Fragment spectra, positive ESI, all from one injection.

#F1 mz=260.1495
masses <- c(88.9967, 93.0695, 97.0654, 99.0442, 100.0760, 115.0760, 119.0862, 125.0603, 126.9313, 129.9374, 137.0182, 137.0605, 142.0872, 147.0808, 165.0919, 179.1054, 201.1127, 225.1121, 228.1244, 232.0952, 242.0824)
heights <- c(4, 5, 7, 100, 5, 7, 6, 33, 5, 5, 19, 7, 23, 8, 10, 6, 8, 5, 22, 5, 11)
assignment <- c(NA, "C7H9+ (loss of C5H13NO5)", "C6H9O+ (loss of C6H13NO4)", "C5H7O2+ (loss of C7H15NO3)", "C5H10NO+ (loss of C7H12O4)", "C6H11O2+ (loss of C6H11NO3)", "C9H11+ (loss of C3H11NO5)", "C7H9O2+ (loss of C5H13NO3)", NA, NA, NA, "C8H9O2+ (loss of C4H13NO3)", "C7H12NO2+ (loss of C5H10O3)", "C10H11O+ (loss of C2H11NO4)", "C10H13O2+ (loss of C2H9NO3)", NA, "C10H17O4+ (loss of C2H5NO)", "C12H17O4+ (loss of H2O + NH3)", NA, NA, NA)
-> C12H22NO5+; most likely C12H21NO5 as [M+H]+. No structure assigned. Estimated probability 0.72. It comes off at 256 s.

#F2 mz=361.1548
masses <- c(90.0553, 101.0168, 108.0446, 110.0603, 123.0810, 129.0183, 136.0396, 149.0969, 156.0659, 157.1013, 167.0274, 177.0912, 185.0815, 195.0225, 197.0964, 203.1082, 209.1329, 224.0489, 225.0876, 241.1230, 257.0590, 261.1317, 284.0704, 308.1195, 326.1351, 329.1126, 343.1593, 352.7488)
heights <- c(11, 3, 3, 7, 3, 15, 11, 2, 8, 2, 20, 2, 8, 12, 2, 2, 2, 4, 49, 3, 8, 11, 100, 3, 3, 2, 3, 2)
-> Low-mass fragments fit 156.0659 C7H10NO3+, 129.0183 C5H5O4+, 110.0603 C6H8NO+, 90.0553 C3H8NO2+. Tentative formulas, best first: C14H25N4O5S+ 0.23. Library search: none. It comes off at 277 s.

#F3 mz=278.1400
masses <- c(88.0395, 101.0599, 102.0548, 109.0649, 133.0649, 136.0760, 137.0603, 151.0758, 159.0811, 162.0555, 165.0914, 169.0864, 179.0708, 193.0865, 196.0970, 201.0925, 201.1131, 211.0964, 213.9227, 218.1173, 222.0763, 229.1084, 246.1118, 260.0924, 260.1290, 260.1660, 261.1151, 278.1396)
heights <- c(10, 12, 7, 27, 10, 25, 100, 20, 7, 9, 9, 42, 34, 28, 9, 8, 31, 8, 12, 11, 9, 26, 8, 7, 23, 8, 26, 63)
assignment <- c("C3H6NO2+ (loss of C12H14O2)", "C5H9O2+ (loss of C10H11NO2)", "C4H8NO2+ (loss of C11H12O2)", "C7H9O+ (loss of C8H11NO3)", "C9H9O+ (loss of C6H11NO3)", "C8H10NO+ (loss of C7H10O3)", "C8H9O2+ (loss of C7H11NO2)", "C9H11O2+ (loss of C6H9NO2)", "C11H11O+ (loss of C4H9NO3)", "C9H8NO2+ (loss of C6H12O2)", "C10H13O2+ (loss of C5H7NO2)", "C9H13O3+ (loss of C6H7NO)", "C10H11O3+ (loss of C5H9NO)", "C11H13O3+ (loss of C4H7NO)", "C10H14NO3+ (loss of C5H6O)", NA, "C10H17O4+ (loss of C5H3N)", "C11H15O4+ (loss of C4H5N)", NA, "C13H16NO2+ (loss of C2H4O2)", "C11H12NO4+ (loss of C4H8)", NA, NA, NA, "C15H18NO3+ (loss of H2O)", NA, NA, "precursor")
-> Ion formula probably C15H20NO4+. Estimated probability 0.73. It comes off at 280 s.

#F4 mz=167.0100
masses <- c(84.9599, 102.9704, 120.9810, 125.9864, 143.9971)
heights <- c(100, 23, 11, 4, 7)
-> Reads as calcium adduct ion (CaC3H8N2O2Na+). Estimated probability 0.86. It comes off at 281 s.

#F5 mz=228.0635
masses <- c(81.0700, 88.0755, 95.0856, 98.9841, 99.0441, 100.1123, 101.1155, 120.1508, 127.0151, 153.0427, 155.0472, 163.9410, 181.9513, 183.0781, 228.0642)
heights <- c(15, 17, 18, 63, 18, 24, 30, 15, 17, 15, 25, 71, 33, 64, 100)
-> Composition C11H11NNaO3+; not identified further. This ion alone may not settle the call. It comes off at 323 s.

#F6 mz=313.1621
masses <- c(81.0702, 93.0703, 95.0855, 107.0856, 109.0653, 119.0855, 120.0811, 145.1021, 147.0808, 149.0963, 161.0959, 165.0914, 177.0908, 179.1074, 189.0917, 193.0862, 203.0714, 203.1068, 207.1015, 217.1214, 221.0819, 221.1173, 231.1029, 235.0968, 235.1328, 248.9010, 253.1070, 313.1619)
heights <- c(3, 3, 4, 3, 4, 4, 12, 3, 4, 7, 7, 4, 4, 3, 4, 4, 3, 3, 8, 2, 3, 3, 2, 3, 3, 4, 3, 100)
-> Low-mass fragments fit 149.0963 C10H13O+, 120.0811 C8H10N+, 119.0855 C9H11+, 109.0653 C7H9O+, 107.0856 C8H11+, 95.0855 C7H11+, 93.0703 C7H9+, 81.0702 C6H9+. Formula: undetermined. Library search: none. It comes off at 329 s.

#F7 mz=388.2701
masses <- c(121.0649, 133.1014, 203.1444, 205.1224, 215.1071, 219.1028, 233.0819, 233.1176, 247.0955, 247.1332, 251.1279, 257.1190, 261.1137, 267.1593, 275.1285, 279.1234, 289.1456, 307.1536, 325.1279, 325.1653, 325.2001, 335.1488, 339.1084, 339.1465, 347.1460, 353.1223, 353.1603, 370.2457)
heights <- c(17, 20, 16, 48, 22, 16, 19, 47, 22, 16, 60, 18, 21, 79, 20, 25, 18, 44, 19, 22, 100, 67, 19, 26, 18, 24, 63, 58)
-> Ion formula probably C20H38NO6+. Some main peaks are unassigned, so the spectrum may be mixed. It comes off at 343 s.

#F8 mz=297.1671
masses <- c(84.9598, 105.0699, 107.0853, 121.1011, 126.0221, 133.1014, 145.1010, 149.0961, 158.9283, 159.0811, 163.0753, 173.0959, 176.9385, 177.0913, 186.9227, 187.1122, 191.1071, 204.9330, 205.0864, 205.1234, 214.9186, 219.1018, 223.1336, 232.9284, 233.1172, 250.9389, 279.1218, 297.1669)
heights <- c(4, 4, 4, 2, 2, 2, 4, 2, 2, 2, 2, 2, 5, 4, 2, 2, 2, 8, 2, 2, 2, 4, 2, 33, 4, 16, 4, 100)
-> Ion formula probably C14H26NaO5+. This ion alone may not settle the call. It comes off at 360 s.

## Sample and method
Source given for the study: environmental samples
MS platform: Q Exactive
Setting: coral reef, Moorea
Material: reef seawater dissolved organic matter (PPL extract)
Extract: solid-phase extraction (PPL)
Project: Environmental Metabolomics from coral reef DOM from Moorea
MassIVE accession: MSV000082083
